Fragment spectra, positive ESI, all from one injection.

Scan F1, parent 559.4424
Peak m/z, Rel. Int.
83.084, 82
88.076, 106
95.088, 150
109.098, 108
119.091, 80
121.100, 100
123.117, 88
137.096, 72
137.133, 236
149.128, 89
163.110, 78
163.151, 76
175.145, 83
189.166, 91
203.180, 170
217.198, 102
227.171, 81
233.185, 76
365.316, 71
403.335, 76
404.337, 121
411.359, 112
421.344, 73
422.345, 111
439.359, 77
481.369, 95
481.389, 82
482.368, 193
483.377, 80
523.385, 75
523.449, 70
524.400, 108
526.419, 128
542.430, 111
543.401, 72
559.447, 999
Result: Ion formula probably C34H59N2O4+. This ion alone may not settle the call. Confidence 0.70. RT 798 s.
Peaks: 83.084: C6H11+; 88.076: C4H10NO+; 137.096: C9H13O+; 137.133: C10H17+; 163.110: C11H15O+; 175.145: C8H19N2O2+; 233.185: C11H25N2O3+; 403.335: C25H43N2O2+ loss of C9H16O2; 421.344: C25H45N2O3+ loss of C9H14O; 439.359: C30H47O2+ loss of C4H12N2O2; 481.369: C32H49O3+ loss of C2H10N2O; 483.377: C32H51O3+ loss of C2H8N2O; 559.447: C34H59N2O4+ precursor

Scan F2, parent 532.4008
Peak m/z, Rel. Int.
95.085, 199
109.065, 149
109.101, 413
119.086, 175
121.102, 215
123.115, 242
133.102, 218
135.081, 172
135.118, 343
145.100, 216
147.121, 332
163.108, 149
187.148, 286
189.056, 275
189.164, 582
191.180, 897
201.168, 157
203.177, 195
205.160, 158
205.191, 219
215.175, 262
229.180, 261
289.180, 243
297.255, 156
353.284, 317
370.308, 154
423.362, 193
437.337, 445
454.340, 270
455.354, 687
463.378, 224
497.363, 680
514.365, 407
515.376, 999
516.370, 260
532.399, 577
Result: Ion formula probably C32H54NO5+. Confidence 0.58. RT 799 s.
Possible structures for C32H50O5 [M+NH4]+ (probability): COC(=O)C12CCC(C)C(C)C1C1=CCC3C4(C)CCC(O)C(C)(C)C4CCC3(C)C1(C(=O)OC)CC2 13%; not listed 87%
Peaks: 95.085: C7H11+; 109.065: C7H9O+; 109.101: C8H13+; 119.086: C9H11+; 133.102: C10H13+; 135.081: C9H11O+; 145.100: C11H13+; 187.148: C14H19+; 189.056: C11H9O3+; 205.160: C14H21O+; 229.180: C13H25O3+; 289.180: C18H25O3+; 297.255: C22H33+; 353.284: C25H37O+ loss of C7H17NO4; 370.308: C25H40NO+ loss of C7H14O4; 423.362: C30H47O+ loss of C2H7NO4; 437.337: C30H45O2+ loss of C2H9NO3; 455.354: C30H47O3+ loss of C2H7NO2; 463.378: C29H51O4+ loss of C3H3NO; 497.363: C32H49O4+ loss of H2O + NH3; 515.376: C32H51O5+ loss of NH3; 516.370: C31H50NO5+ loss of CH4; 532.399: C32H54NO5+ precursor

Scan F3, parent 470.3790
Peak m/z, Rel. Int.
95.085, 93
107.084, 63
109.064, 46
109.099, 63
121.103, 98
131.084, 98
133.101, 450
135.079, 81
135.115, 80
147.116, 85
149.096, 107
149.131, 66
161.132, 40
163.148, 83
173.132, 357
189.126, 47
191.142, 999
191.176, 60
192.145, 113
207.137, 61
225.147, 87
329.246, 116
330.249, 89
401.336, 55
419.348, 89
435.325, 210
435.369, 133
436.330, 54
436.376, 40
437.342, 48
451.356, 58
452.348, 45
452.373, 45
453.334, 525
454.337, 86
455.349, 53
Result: No confident match or formula. RT 799 s.

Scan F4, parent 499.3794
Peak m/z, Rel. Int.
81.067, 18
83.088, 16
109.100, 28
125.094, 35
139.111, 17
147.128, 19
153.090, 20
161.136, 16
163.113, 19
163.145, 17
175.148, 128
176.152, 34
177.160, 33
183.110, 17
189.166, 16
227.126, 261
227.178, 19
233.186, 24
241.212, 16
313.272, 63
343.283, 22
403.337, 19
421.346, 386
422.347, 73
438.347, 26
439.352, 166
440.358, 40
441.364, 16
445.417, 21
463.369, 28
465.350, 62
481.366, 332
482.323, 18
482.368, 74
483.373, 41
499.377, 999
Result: Ion formula C32H51O4+; adduct and structure open. A better scan would help confirm this. Confidence 0.90. RT 800 s.
Peaks: 109.100: C8H13+; 125.094: C8H13O+; 139.111: C9H15O+; 153.090: C9H13O2+; 163.113: C11H15O+; 175.148: C13H19+; 227.126: C12H19O4+; 227.178: C17H23+; 313.272: C19H37O3+ loss of C13H14O; 343.283: C20H39O4+ loss of C12H12; 403.337: C30H43+ loss of C2H8O4; 421.346: C30H45O+ loss of C2H6O3; 439.352: C30H47O2+ loss of C2H4O2; 481.366: C32H49O3+ loss of H2O; 499.377: C32H51O4+ precursor

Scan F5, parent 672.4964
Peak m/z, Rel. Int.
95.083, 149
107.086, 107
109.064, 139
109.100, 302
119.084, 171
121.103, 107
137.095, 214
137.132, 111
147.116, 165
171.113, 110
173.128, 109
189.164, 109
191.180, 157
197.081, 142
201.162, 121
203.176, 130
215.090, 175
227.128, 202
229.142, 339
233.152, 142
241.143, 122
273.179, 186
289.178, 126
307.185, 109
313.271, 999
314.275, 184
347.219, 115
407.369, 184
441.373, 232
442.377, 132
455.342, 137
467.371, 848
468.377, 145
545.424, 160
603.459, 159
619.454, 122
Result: Tentative formulas, best first: C37H71NO7P+ (96% of fragment height); C35H72NNaO7P+ (100% of fragment height). RT 804 s.

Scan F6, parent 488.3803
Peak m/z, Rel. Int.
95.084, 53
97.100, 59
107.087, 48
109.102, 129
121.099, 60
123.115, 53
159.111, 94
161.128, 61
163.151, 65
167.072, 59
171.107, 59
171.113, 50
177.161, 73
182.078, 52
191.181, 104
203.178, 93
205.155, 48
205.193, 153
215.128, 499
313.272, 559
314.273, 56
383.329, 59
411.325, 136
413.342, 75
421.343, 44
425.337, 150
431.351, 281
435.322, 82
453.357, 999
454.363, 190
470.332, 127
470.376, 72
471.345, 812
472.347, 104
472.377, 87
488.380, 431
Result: Small ions: 109.102 C8H13+, 97.100 C7H13+. RT 806 s.

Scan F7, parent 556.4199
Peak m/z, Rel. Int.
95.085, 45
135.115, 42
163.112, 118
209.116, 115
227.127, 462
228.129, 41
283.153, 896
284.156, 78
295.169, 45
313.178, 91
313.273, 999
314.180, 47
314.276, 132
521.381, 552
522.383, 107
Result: Ion formula probably C31H58NO7+. RT 808 s.
Peaks: 95.085: C7H11+; 163.112: C11H15O+; 209.116: C12H17O3+; 227.127: C12H19O4+; 283.153: C15H23O5+; 295.169: C20H23O2+; 313.273: C19H37O3+; 521.381: C31H53O6+ loss of H2O + NH3

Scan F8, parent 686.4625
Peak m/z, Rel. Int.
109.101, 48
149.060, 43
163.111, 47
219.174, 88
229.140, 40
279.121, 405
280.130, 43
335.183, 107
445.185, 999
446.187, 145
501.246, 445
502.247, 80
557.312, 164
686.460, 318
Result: Ion C40H64NO8+, likely [M+NH4]+ of C40H60O8; structure open. Confidence 0.73. RT 815 s.
Possible structures for C40H60O8 [M+NH4]+ (probability): CC(C)(C)c1cc(CCC(=O)OCC2(COC(=O)CCc3cc(C(C)(C)C)c(O)c(C(C)(C)C)c3)COCOC2)cc(C(C)(C)C)c1O (in silico) 17%; not listed 83%
Peaks: 109.101: C8H13+; 149.060: C9H9O2+; 163.111: C11H15O+; 219.174: C15H23O+; 279.121: C15H19O5+; 445.185: C24H29O8+; 501.246: C28H37O8+ loss of C12H27N; 557.312: C32H45O8+ loss of C8H19N; 686.460: C40H64NO8+ precursor

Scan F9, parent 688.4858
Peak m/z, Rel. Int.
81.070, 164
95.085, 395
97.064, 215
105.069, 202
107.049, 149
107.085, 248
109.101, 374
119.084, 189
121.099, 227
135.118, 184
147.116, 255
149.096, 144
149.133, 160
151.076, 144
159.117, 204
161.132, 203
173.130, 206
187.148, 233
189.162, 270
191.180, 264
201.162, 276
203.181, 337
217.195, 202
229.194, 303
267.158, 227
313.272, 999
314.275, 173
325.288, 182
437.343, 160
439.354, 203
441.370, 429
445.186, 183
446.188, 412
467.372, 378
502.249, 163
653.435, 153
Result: Tentative formulas, best first: C40H66NO8+ (92% of fragment height). RT 817 s.

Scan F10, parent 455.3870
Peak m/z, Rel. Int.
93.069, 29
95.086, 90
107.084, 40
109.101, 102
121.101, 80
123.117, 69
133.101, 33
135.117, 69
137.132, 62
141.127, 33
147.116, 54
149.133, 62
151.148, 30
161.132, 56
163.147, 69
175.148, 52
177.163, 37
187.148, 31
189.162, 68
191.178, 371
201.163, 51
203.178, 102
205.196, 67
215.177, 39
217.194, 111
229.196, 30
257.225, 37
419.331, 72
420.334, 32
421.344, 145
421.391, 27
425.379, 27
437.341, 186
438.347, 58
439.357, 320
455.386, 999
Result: Ion formula probably C31H51O2+. Confidence 0.58. RT 818 s.
Possible structures for C31H50O2 [M+H]+ (probability): COC1CCC2(C)C(CCC3(C)C2CC=C2C4C(C)C(C)CCC4(C=O)CCC23C)C1(C)C 7%; CC(=O)C12CCC(C)C(C)C1C1=CCC3C4(C)CCC(O)C(C)(C)C4CCC3(C)C1(C)CC2 5%; CC1(C)CCC2(C)CC=C3C(C)(CCC4C3(C)CCC3C(C)(C)C(OC=O)CCC43C)C2C1 4%; CC(=O)C12CCC(C)(C)CC1C1=CCC3C4(C)CCC(O)C(C)(C)C4CCC3(C)C1(C)CC2 3%; not listed 81%
Peaks: 93.069: C7H9+; 95.086: C7H11+; 107.084: C8H11+; 109.101: C8H13+; 133.101: C10H13+; 137.132: C10H17+; 141.127: C9H17O+; 147.116: C11H15+; 151.148: C11H19+; 175.148: C13H19+; 177.163: C13H21+; 187.148: C14H19+; 201.163: C15H21+; 205.196: C15H25+; 215.177: C16H23+; 217.194: C16H25+; 229.196: C17H25+; 257.225: C19H29+ loss of C12H22O2; 421.344: C30H45O+ loss of CH6O; 425.379: C30H49O+ loss of CH2O; 439.357: C30H47O2+ loss of CH4; 455.386: C31H51O2+ precursor

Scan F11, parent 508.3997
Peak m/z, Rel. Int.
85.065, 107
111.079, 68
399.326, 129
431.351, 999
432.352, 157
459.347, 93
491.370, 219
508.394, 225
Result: Ion formula probably C30H54NO5+. Confidence 0.54. RT 819 s.
Peaks: 85.065: C5H9O+; 111.079: C7H11O+; 399.326: C27H43O2+ loss of C3H11NO3; 431.351: C28H47O3+ loss of C2H7NO2; 459.347: C29H47O4+ loss of CH7NO; 491.370: C30H51O5+ loss of NH3; 508.394: C30H54NO5+ precursor

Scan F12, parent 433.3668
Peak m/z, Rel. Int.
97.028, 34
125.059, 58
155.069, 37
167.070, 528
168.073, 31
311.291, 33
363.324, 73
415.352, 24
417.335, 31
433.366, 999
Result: Ion formula probably C28H49O3+. Confidence 0.55. RT 821 s.
Possible structures for C28H48O3 [M+H]+ (probability): Cc1c(C)c2c(c(O)c1O)CCC(C)(CCCC(C)CCCC(C)CCCC(C)C)O2 13%; CC1=C(C)C2(O)OC(C)(CCCC(C)CCCC(C)CCCC(C)C)CCC2=CC1=O 4%; COc1cc2c(c(C)c1O)OC(C)(CCCC(C)CCCC(C)CCCC(C)C)CC2 3%; not listed 80%
Peaks: 97.028: C5H5O2+; 125.059: C7H9O2+; 155.069: C8H11O3+; 167.070: C9H11O3+; 311.291: C20H39O2+ loss of C8H10O; 363.324: C24H43O2+ loss of C4H6O; 415.352: C28H47O2+ loss of H2O; 417.335: C27H45O3+ loss of CH4; 433.366: C28H49O3+ precursor

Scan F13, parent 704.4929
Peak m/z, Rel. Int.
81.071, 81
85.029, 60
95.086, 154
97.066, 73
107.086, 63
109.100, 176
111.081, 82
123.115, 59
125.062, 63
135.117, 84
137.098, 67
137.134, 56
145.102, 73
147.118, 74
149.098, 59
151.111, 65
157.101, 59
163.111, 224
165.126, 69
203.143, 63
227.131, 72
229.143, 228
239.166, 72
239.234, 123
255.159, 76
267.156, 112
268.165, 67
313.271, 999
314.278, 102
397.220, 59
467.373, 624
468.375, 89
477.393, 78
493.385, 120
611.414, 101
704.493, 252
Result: Ion formula probably C37H70NO11+. Confidence 0.77. RT 821 s.
Peaks: 81.071: C6H9+; 85.029: C4H5O2+; 95.086: C7H11+; 97.066: C6H9O+; 107.086: C8H11+; 109.100: C8H13+; 111.081: C7H11O+; 137.098: C9H13O+; 137.134: C10H17+; 145.102: C11H13+; 147.118: C11H15+; 151.111: C10H15O+; 157.101: C12H13+; 163.111: C11H15O+; 165.126: C11H17O+; 203.143: C14H19O+; 229.143: C12H21O4+; 239.166: C14H23O3+; 239.234: C16H31O+; 255.159: C14H23O4+; 267.156: C15H23O4+; 313.271: C19H37O3+; 467.373: C28H51O5+; 477.393: C30H53O4+; 493.385: C30H53O5+; 611.414: C34H59O9+ loss of C3H11NO2; 704.493: C37H70NO11+ precursor

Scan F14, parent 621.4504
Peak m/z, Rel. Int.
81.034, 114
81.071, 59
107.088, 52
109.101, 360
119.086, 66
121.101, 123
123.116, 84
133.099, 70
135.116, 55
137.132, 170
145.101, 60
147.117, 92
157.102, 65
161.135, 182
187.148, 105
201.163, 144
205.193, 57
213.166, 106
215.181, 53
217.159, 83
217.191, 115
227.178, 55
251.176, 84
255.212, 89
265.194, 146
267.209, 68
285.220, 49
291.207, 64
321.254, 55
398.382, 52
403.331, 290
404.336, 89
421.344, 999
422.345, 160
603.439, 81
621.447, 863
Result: Tentative formulas, best first: C32H65N2O7S+ (100% of fragment height). Small ions: 81.071 C6H9+. RT 823 s.

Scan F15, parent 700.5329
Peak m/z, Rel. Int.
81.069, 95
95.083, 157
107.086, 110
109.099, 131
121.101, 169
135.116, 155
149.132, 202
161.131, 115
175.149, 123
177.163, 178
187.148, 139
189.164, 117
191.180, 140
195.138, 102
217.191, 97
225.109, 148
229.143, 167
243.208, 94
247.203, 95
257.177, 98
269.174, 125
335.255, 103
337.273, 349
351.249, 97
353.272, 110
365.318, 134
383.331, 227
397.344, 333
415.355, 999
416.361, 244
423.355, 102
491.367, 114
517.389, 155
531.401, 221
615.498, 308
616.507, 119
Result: Tentative formulas, best first: C46H70NO4+ (92% of fragment height). Small ions: 107.086 C8H11+. RT 826 s.

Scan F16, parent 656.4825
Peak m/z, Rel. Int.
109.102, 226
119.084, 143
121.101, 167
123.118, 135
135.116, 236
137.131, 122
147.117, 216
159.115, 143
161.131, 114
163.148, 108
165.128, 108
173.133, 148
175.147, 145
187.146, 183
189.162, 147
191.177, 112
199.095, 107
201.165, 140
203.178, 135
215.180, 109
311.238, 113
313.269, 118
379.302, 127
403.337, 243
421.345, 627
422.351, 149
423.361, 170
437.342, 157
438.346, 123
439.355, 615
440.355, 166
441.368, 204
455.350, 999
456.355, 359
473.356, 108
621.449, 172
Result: Ion C40H66NO6+, likely [M+NH4]+ of C40H62O6; structure open. A better scan would help confirm this. Confidence 0.72. RT 829 s.
Peaks: 109.102: C8H13+; 119.084: C9H11+; 137.131: C10H17+; 147.117: C11H15+; 159.115: C12H15+; 165.128: C11H17O+; 173.133: C13H17+; 175.147: C13H19+; 187.146: C14H19+; 199.095: C10H15O4+; 201.165: C15H21+; 215.180: C16H23+; 311.238: C22H31O+; 313.269: C19H37O3+; 421.345: C30H45O+; 423.361: C30H47O+; 437.342: C30H45O2+; 439.355: C30H47O2+; 440.355: C29H46NO2+; 441.368: C30H49O2+; 455.350: C30H47O3+; 621.449: C40H61O5+ loss of H2O + NH3

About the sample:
Source given for the study: eudicotyledons
Mass spectrometer: Maxis II q-TOF
Preparation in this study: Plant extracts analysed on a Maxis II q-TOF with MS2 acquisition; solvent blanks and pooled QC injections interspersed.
Study design: Untargeted LC-MS/MS profiling of various Euphorbia species and plant parts (stems, trunks, pools) with QC and solvent blank runs. The design compares species, with no intervention.
Data set: Various plant parts
